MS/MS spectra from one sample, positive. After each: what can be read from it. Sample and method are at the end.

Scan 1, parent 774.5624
strong (>30%): 774.5608 [C42H81NO9P+ precursor] 756.5514 [C42H79NO8P+]
medium (5-30%): 184.0731 [C5H15NO4P+]
Call: Probably PC 34:2;O, C42H80NO9P, as [M+H]+. Estimated probability 0.75. Observed at 4.4 min.

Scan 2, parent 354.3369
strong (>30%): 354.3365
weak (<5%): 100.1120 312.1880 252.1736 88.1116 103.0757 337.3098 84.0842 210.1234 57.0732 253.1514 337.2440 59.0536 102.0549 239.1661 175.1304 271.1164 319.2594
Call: Tentative composition C22H44NO2+. Observed at 4.4 min.

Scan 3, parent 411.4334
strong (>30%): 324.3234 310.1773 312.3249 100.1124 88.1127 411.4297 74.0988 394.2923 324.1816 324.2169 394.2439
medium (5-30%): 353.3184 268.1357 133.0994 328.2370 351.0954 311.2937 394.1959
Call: Tentative composition C26H55N2O+. A better scan would help confirm this. Observed at 4.4 min.

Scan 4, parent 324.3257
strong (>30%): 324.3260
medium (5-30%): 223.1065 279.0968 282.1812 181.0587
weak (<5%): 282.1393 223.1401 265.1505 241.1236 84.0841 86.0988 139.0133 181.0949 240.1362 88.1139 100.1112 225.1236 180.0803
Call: Small ions: 100.1112 C6H14N+. Formula: undetermined. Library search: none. Observed at 4.4 min.

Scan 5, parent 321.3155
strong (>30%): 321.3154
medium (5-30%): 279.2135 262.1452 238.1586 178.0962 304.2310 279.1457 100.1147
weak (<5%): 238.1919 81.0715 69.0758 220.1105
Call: Tentative composition C22H41O+. A better scan would help confirm this. Observed at 4.5 min.

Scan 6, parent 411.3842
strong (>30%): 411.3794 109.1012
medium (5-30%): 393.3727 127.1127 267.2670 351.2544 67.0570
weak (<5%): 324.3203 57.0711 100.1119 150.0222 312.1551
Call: Neutral losses: H2O to 393.3727. Formula candidates: C26H51O3+ 0.94. The first would be C26H50O3 as [M+H]+. Under C26H51O3+: fragments: 393.3727 C26H49O2+, 267.2670 C18H35O+, 127.1127 C8H15O+, 109.1012 C8H13+. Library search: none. Observed at 4.5 min.

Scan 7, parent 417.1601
strong (>30%): 417.1581 [C19H31O6P2+ precursor]
medium (5-30%): 361.0953 [C15H23O6P2+] 335.1768 [C19H28O3P+] 279.1136 147.1162 [C11H15+] 229.0016 [C5H11O6P2+] 223.0514 [C11H12O3P+]
weak (<5%): 305.0335 [C11H15O6P2+] 271.2049 215.1427 [C15H19O+] 147.0204 [C5H8O3P+] 57.0721 159.0799 [C11H11O+] 243.1752 [C17H23O+] 165.0319 213.1639 [C16H21+] 205.0419 193.0404
Call: Ion C19H31O6P2+, likely [M+H]+ of C19H30O6P2; structure open. Estimated probability 0.87. Observed at 4.5 min.
Possible structures for C19H30O6P2 [M+H]+ (probability): CC(C)(C)c1ccc(OP2OCC3(COP(O)OC3)CO2)c(C(C)(C)C)c1, p=0.49 | not listed, p=0.51

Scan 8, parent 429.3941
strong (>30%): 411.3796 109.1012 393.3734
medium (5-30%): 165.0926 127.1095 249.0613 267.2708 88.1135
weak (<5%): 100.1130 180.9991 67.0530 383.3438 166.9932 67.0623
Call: Tentative composition C26H53O4+. Another ion of the same compound would help confirm this. Observed at 4.5 min.

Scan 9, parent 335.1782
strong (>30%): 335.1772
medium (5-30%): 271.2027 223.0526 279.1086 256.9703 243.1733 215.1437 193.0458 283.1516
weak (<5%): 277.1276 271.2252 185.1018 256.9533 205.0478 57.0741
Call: Tentative composition C19H28O3P+. May be an in-source fragment. Observed at 4.6 min.

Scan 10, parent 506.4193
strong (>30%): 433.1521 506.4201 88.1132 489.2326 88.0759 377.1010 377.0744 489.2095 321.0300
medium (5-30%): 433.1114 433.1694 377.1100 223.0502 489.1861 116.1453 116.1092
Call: Small ions: 88.1132 C5H14N+, 88.0759 C4H10NO+. Formula: undetermined. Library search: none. Observed at 4.6 min.

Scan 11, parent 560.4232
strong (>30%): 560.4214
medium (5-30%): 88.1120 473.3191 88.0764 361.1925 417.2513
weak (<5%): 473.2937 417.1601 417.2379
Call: Small ions: 88.1120 C5H14N+, 88.0764 C4H10NO+. Formula: undetermined. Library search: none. Observed at 4.6 min.

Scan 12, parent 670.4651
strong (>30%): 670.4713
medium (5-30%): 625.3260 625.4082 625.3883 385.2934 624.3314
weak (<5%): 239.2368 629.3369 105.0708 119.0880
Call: Neutral losses: C2H7N to 625.4082. Small ions: 105.0708 C8H9+. Formula: undetermined. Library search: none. Observed at 4.6 min.

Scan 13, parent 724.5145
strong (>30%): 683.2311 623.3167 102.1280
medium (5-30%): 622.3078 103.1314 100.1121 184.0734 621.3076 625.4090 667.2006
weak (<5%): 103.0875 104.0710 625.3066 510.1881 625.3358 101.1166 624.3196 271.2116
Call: Small ions: 102.1280 C6H16N+, 100.1121 C6H14N+. Formula: undetermined. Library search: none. Observed at 4.6 min.

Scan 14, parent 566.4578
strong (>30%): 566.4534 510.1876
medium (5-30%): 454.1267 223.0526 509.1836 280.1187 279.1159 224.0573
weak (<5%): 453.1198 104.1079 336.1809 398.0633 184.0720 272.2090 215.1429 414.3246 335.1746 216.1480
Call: Tentative composition C30H65NO6P+. Observed at 4.6 min.

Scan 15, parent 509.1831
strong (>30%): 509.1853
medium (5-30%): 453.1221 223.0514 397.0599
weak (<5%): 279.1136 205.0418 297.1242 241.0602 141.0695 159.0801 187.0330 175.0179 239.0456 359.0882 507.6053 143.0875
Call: Likely metal adduct ion. Estimated probability 0.66. Observed at 4.7 min.

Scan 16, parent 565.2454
strong (>30%): 565.2477 [C29H43O7P2+ precursor] 509.1857 [C25H35O7P2+]
medium (5-30%): 453.1229 [C21H27O7P2+] 223.0526 [C11H12O3P+] 279.1144 [C15H20O3P+] 335.1794 397.0613 [C17H19O7P2+]
weak (<5%): 271.2049 [C19H27O+] 215.1437 [C15H19O+] 297.1252 241.0613 159.0824
Call: Tentative composition C29H43O7P2+. Estimated probability 0.58. Observed at 4.7 min.

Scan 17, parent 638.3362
strong (>30%): 621.3084 [C33H51O7P2+] 565.2463 [C29H43O7P2+] 509.1839 [C25H35O7P2+]
medium (5-30%): 335.1777 453.1225 [C21H27O7P2+] 638.3349 [C33H54NO7P2+ precursor] 279.1153 271.2066 [C19H27O+] 223.0524 [C11H12O3P+]
weak (<5%): 215.1442 [C15H19O+] 397.0610 433.1549 622.9449
Call: Tentative composition C33H54NO7P2+. Estimated probability 0.59. Observed at 4.7 min.
Possible structures for C33H50O7P2 [M+NH4]+ (probability): CC(C)(C)c1ccc(OP2OCC3(CO2)COP(=O)(Oc2ccc(C(C)(C)C)cc2C(C)(C)C)OC3)c(C(C)(C)C)c1, p=0.39 | not listed, p=0.61

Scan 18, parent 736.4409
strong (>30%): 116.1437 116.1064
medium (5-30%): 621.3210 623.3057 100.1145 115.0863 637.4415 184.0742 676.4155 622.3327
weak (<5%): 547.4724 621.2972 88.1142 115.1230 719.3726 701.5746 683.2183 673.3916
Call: Small ions: 116.1437 C7H18N+, 115.0863 C5H11N2O+. Formula: undetermined. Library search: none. Observed at 4.7 min.

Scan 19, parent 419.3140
strong (>30%): 419.3159 [C26H43O4+ precursor] 149.0233 [C8H5O3+]
medium (5-30%): 275.1642 [C17H23O3+] 71.0878 127.1485 [C9H19+] 85.1027 293.1754 [C17H25O4+] 57.0732
weak (<5%): 167.0341 121.0283
Call: [M+H]+ of C26H42O4; probably Diisononyl phthalate, CC(C)CCCCCCOC(=O)c1ccccc1C(=O)OCCCCCCC(C)C or a near isomer. Class: Benzene and substituted derivatives. Estimated probability 0.76. Observed at 4.8 min.
Possible structures for C26H42O4 [M+H]+ (probability): Diisononyl phthalate, CC(C)CCCCCCOC(=O)c1ccccc1C(=O)OCCCCCCC(C)C, p=0.76 | Bis(3,5,5-trimethylhexyl) phthalate, CC(CCOC(=O)c1ccccc1C(=O)OCCC(C)CC(C)(C)C)CC(C)(C)C, p=0.08 | not listed, p=0.16

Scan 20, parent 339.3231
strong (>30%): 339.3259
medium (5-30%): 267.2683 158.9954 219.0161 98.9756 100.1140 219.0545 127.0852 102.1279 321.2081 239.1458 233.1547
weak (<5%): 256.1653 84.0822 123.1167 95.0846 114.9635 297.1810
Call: Small ions: 123.1167 C9H15+, 102.1279 C6H16N+. Formula: undetermined. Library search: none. Observed at 4.9 min.

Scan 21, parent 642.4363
strong (>30%): 625.4076 [C38H57O7+] 642.4390 [C38H60NO7+ precursor]
medium (5-30%): 105.0714 505.3521 [C30H49O6+] 385.2938 [C22H41O5+]
weak (<5%): 519.3375 239.2415
Call: Tentative composition C38H60NO7+. Estimated probability 0.51. Observed at 4.9 min.
Possible structures for C38H56O7 [M+NH4]+ (probability): CCCCCCCCCCCCCCCC(=O)OCC(O)C1OC(c2ccc(C)cc2)OC2COC(c3ccc(C)cc3)OC21 (in silico), p=0.10 | not listed, p=0.90

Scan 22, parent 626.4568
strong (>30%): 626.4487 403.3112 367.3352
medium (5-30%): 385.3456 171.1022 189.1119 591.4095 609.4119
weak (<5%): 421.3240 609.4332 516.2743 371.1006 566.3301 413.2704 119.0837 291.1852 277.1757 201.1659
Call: Small ions: 171.1022 C9H15O3+. Formula candidates: C34H64N3O5S+ 0.35. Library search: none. Observed at 5.0 min.

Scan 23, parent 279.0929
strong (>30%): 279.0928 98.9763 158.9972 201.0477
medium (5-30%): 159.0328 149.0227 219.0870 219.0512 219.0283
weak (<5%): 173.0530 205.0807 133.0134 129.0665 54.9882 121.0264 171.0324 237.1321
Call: Ion formula C18H16OP+; adduct and structure open. Some main peaks are unassigned, so the spectrum may be mixed. Observed at 5.0 min.

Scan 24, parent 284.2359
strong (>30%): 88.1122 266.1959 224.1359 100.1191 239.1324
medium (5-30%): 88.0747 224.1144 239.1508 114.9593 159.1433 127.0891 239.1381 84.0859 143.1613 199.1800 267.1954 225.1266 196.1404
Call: Small ions: 88.1122 C5H14N+. Formula: undetermined. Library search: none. Observed at 5.0 min.

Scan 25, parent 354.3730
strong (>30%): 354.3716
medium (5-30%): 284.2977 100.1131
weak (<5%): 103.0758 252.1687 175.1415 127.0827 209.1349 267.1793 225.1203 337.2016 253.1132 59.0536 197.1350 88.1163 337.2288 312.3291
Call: Tentative composition C23H48NO+. Observed at 5.0 min.

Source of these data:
Species: Homo sapiens
Material: plasma
Treatment: peak exercise
Method: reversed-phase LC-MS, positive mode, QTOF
Clinical group: healthy control
Title: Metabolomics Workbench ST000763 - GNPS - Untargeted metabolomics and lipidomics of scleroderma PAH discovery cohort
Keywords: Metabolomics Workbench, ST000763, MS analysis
